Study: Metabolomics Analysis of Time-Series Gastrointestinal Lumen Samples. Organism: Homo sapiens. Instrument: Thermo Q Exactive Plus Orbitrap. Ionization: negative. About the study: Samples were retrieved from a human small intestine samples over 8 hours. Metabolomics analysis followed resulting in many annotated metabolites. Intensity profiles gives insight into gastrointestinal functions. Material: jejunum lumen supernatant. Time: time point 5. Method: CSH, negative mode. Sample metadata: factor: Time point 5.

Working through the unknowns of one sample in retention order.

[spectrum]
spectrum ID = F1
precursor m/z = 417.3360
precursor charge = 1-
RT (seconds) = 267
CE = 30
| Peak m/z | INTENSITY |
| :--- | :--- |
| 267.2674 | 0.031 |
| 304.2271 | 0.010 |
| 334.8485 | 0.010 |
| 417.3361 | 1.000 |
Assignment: Best ion formula, uncertain: C27H45O3-. Estimated probability 0.90.
Structure candidates for C27H46O3 [M-H]-, most likely first: octadecyl 3-(4-hydroxyphenyl)propanoate, CCCCCCCCCCCCCCCCCCOC(=O)CCc1ccc(O)cc1, p=0.12; octadecyl 3-(3-hydroxyphenyl)propanoate, CCCCCCCCCCCCCCCCCCOC(=O)CCc1cccc(O)c1, p=0.04; octadecyl 2-(2-hydroxyphenyl)propanoate, CCCCCCCCCCCCCCCCCCOC(=O)C(C)c1ccccc1O, p=0.03; something else, p=0.81

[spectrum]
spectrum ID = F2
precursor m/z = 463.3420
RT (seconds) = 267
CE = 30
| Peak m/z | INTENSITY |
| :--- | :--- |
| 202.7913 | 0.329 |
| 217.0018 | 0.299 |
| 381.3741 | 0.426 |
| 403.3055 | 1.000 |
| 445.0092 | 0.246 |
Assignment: Best ion formula, uncertain: C28H47O5-. Much of the strong signal is not assigned to this ion. The spectrum may be mixed.

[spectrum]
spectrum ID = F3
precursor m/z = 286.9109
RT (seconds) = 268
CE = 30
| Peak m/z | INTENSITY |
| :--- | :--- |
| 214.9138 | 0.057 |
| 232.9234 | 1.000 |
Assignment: Likely inorganic or metal-containing ion. A better scan would help confirm this. Estimated probability 0.78.
